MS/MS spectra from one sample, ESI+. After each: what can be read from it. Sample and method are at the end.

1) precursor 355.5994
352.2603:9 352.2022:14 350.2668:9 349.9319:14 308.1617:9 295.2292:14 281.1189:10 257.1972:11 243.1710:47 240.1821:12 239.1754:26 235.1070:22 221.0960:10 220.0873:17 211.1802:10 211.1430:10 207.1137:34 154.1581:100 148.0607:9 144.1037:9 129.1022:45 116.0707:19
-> Fragments with one fitting formula: 154.1581 C10H20N+, 116.0707 C5H10NO2+. Observed at 379 s.

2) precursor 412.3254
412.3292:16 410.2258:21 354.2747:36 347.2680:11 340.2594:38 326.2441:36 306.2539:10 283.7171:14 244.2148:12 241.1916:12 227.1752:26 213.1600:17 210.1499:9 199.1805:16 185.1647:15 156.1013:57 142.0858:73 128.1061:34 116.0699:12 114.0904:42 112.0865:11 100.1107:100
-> Fragments with one fitting formula: 116.0699 C5H10NO2+, 100.1107 C6H14N+. Observed at 385 s.

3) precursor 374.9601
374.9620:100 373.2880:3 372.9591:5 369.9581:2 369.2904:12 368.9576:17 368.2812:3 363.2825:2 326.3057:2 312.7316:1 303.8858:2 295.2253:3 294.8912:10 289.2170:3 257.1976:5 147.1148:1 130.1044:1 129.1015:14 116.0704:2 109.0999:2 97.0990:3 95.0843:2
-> Fragments with one fitting formula: 116.0704 C5H10NO2+, 97.0990 C7H13+. Observed at 387 s.

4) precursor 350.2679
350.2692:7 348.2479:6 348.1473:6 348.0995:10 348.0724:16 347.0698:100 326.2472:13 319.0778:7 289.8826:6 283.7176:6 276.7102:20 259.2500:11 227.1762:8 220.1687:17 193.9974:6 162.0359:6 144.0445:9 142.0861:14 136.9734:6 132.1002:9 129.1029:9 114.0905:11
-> Best ion formula, uncertain: C21H36NO3+. This scan alone may not settle the call. Much of the strong signal is not assigned to this ion. Observed at 392 s.

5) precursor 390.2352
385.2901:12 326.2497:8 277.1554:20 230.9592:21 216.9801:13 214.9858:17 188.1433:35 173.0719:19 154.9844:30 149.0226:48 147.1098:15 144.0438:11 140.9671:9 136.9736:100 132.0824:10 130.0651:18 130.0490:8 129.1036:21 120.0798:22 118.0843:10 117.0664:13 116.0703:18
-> Best ion formula, uncertain: C21H32N3O4+. This scan alone may not settle the call. Observed at 399 s.

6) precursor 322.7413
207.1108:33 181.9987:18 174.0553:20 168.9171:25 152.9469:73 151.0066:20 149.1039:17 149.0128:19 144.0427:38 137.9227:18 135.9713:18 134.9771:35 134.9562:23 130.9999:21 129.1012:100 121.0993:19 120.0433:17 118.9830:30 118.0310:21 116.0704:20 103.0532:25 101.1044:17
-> Fragments with one fitting formula: 116.0704 C5H10NO2+. Observed at 405 s.

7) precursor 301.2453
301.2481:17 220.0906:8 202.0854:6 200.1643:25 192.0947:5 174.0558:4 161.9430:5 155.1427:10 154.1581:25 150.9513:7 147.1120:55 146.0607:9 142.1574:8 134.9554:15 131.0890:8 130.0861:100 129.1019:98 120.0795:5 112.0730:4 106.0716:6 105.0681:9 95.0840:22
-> [M+H]+ of C16H32N2O3; best candidate, uncertain: Lys-C10:0, CCCCCCCCCC(=O)NC(CCCCN)C(=O)O. This scan alone may not settle the call. Observed at 410 s.
Possible structures for C16H32N2O3 [M+H]+ (probability): Lys-C10:0, CCCCCCCCCC(=O)NC(CCCCN)C(=O)O (68%); not listed (32%)
Peak assignments: m/z 95.0840 C7H11+; m/z 105.0681 C8H9+; m/z 129.1019 C6H13N2O+; m/z 130.0861 C6H12NO2+; m/z 142.1574 C9H20N+; m/z 147.1120 C6H15N2O2+; m/z 154.1581 C10H20N+; m/z 155.1427 C10H19O+; m/z 200.1643 C11H22NO2+; m/z 301.2481 C16H33N2O3+ (precursor)

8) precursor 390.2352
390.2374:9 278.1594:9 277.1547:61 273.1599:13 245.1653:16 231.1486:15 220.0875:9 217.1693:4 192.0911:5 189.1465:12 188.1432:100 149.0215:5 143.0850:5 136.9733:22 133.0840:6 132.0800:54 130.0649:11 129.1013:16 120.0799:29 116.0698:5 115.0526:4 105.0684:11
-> Best ion formula, uncertain: C21H32N3O4+. Observed at 418 s.
Peak assignments: m/z 105.0684 C8H9+; m/z 115.0526 C9H7+; m/z 116.0698 C5H10NO2+; m/z 129.1013 C6H13N2O+; m/z 130.0649 C9H8N+; m/z 132.0800 C9H10N+; m/z 143.0850 C11H11+; m/z 149.0215 C8H5O3+; m/z 188.1432 C13H18N+; m/z 231.1486 C14H19N2O+; m/z 245.1653 C15H21N2O+; m/z 273.1599 C16H21N2O2+; m/z 390.2374 C21H32N3O4+ (precursor)

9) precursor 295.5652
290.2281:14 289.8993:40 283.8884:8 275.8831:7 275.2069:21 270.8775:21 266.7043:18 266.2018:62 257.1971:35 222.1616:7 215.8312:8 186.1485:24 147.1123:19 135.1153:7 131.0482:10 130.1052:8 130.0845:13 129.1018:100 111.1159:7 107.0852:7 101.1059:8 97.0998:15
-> No confident match or formula. Observed at 422 s.

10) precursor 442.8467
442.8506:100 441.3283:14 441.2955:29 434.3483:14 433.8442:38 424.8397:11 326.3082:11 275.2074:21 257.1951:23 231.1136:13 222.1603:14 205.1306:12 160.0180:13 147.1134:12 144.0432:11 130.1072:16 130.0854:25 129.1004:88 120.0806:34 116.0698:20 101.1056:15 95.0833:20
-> Losses from the precursor: H2O to 424.8397. Fragments with one fitting formula: 116.0698 C5H10NO2+, 101.1056 C5H13N2+. Observed at 423 s.

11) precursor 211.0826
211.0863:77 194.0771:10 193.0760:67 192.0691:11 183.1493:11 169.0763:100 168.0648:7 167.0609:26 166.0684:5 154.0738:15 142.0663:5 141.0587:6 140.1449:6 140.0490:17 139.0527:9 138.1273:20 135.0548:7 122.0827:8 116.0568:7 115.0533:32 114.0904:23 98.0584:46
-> [M+H]+ of C13H10N2O, probably 1-acetyl beta carboline, CC(=O)c1nccc2c1[nH]c1ccccc12. Observed at 441 s.
Possible structures for C13H10N2O [M+H]+ (probability): 1-acetyl beta carboline, CC(=O)c1nccc2c1[nH]c1ccccc12 (89%); not listed (11%)
Peak assignments: m/z 115.0533 C9H7+; m/z 135.0548 C7H7N2O+; m/z 139.0527 C11H7+; m/z 140.0490 C10H6N+; m/z 167.0609 C11H7N2+; m/z 169.0763 C11H9N2+; m/z 193.0760 C13H9N2+; m/z 211.0863 C13H11N2O+ (precursor)

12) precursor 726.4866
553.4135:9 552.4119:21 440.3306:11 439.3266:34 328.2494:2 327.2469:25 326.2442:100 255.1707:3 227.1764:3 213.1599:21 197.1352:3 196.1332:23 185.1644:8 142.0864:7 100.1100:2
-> Ion C39H64N7O6+, likely [M+H]+ of C39H63N7O6; structure open. Observed at 442 s.
Possible structures for C39H63N7O6 [M+H]+ (probability): CNC(C(=O)NC(C(=O)N(C)C(C(=O)N(C)C(C(=O)N(C)C(C(=O)NCC(=O)c1c[nH]c2ccccc12)C(C)C)C(C)C)C(C)C)C(C)C)C(C)C (in silico) (15%); CC(C)C(N)C(=O)N(C)C(C(=O)N(C)C(C(=O)N(C)C(C(=O)N(C)C(C(=O)NCC(=O)c1c[nH]c2ccccc12)C(C)C)C(C)C)C(C)C)C(C)C (in silico) (3%); not listed (82%)
Peak assignments: m/z 142.0864 C7H12NO2+; m/z 185.1644 C10H21N2O+; m/z 196.1332 C11H18NO2+; m/z 213.1599 C11H21N2O2+

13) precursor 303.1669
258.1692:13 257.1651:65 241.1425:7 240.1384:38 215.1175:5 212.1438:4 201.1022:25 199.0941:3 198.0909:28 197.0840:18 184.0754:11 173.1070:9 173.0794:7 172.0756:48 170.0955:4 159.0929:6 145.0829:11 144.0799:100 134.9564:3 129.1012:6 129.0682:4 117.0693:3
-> Best ion formula, uncertain: C17H23N2O3+. Observed at 444 s.
Peak assignments: m/z 129.1012 C6H13N2O+; m/z 144.0799 C10H10N+; m/z 170.0955 C12H12N+; m/z 172.0756 C11H10NO+; m/z 173.1070 C11H13N2+; m/z 184.0754 C12H10NO+; m/z 198.0909 C13H12NO+; m/z 201.1022 C12H13N2O+; m/z 212.1438 C15H18N+; m/z 215.1175 C13H15N2O+; m/z 240.1384 C16H18NO+; m/z 257.1651 C16H21N2O+

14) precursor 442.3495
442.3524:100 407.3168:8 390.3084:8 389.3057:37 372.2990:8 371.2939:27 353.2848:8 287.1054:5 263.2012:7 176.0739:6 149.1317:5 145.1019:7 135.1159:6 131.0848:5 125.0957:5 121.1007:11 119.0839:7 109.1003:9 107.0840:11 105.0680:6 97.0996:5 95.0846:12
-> Ion C25H48NO5+, likely [M+NH4]+ of C25H44O5; structure open. Observed at 447 s.
Peak assignments: m/z 95.0846 C7H11+; m/z 97.0996 C7H13+; m/z 105.0680 C8H9+; m/z 107.0840 C8H11+; m/z 109.1003 C8H13+; m/z 119.0839 C9H11+; m/z 121.1007 C9H13+; m/z 125.0957 C8H13O+; m/z 131.0848 C10H11+; m/z 135.1159 C10H15+; m/z 145.1019 C11H13+; m/z 149.1317 C11H17+; m/z 353.2848 C25H37O+; m/z 371.2939 C25H39O2+; m/z 389.3057 C25H41O3+; m/z 407.3168 C25H43O4+; m/z 442.3524 C25H48NO5+ (precursor)

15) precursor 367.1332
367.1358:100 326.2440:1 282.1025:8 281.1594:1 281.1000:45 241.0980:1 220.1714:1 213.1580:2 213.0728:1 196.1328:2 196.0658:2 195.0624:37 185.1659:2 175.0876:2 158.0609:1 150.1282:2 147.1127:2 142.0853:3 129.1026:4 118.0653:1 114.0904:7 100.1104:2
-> Best ion formula, uncertain: C16H24NaO8+. This scan alone may not settle the call. Observed at 448 s.

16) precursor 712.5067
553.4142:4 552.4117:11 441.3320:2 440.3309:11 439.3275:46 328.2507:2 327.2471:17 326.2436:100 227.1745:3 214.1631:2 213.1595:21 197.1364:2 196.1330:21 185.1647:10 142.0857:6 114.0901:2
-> [M+H]+ of C39H65N7O5; a weak lead is Rhabdopeptide J, CNC(C(=O)NC(C(=O)N(C)C(C(=O)N(C)C(C(=O)N(C)C(C(=O)NCCc1c[nH]c2ccccc12)C(C)C)C(C)C)C(C)C)C(C)C)C(C)C or something close to it. Likely class: Carboxylic acids and derivatives. Observed at 465 s.
Possible structures for C39H65N7O5 [M+H]+ (probability): Rhabdopeptide J, CNC(C(=O)NC(C(=O)N(C)C(C(=O)N(C)C(C(=O)N(C)C(C(=O)NCCc1c[nH]c2ccccc12)C(C)C)C(C)C)C(C)C)C(C)C)C(C)C (37%); CC(C)C(N)C(=O)N(C)C(C(=O)N(C)C(C(=O)N(C)C(C(=O)N(C)C(C(=O)NCCc1c[nH]c2ccccc12)C(C)C)C(C)C)C(C)C)C(C)C (in silico) (3%); not listed (60%)
Peak assignments: m/z 142.0857 C7H12NO2+; m/z 185.1647 C10H21N2O+; m/z 196.1330 C11H18NO2+; m/z 213.1595 C11H21N2O2+

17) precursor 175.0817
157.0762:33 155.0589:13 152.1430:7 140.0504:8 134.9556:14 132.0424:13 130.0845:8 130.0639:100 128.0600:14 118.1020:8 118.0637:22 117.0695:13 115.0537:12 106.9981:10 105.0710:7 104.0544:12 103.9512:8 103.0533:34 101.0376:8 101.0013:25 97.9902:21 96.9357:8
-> Not annotated. Observed at 475 s.

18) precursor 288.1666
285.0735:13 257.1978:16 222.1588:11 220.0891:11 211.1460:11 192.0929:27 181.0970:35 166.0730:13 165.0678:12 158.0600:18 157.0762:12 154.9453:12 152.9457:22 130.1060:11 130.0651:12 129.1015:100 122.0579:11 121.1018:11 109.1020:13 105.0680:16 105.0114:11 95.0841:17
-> Fragments with one fitting formula: 121.1018 C9H13+, 109.1020 C8H13+. Observed at 476 s.

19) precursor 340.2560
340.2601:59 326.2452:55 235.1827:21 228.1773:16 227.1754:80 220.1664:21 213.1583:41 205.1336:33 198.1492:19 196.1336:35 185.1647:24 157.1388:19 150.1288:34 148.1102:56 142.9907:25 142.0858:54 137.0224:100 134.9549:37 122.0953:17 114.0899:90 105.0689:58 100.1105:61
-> Fragments with one fitting formula: 100.1105 C6H14N+. Observed at 486 s.

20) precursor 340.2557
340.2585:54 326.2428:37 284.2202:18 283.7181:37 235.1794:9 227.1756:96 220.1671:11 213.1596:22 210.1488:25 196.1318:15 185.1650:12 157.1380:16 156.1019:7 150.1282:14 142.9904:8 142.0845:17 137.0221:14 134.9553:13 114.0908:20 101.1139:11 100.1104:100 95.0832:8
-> Fragments with one fitting formula: 150.1282 C10H16N+, 100.1104 C6H14N+. Observed at 489 s.

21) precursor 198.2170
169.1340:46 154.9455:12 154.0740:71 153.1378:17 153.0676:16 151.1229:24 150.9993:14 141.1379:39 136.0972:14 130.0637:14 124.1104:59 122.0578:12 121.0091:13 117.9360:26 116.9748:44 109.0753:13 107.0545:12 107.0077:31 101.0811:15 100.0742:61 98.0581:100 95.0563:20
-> Unknown. Observed at 493 s.

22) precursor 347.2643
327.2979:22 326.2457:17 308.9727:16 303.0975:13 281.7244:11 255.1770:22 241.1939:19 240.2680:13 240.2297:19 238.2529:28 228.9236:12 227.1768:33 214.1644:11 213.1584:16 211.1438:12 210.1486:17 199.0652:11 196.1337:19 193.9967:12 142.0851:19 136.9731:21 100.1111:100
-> Formula candidates: C21H35N2O2+ (60% of fragment height). Fragments with one fitting formula: 100.1111 C6H14N+. Observed at 503 s.

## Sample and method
Species: Photorhabdus or Xenorhabdus
Acquired on: impact
Preparation in this study: Bacterial cultures grown in two media, extracted with methanol, analysed by LC-MS/MS on a Bruker impact qTOF.
Study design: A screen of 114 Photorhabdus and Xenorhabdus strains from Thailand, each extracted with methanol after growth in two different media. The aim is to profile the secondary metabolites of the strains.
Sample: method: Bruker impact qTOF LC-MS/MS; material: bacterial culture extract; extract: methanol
Study: PhotoXeno Thai screen
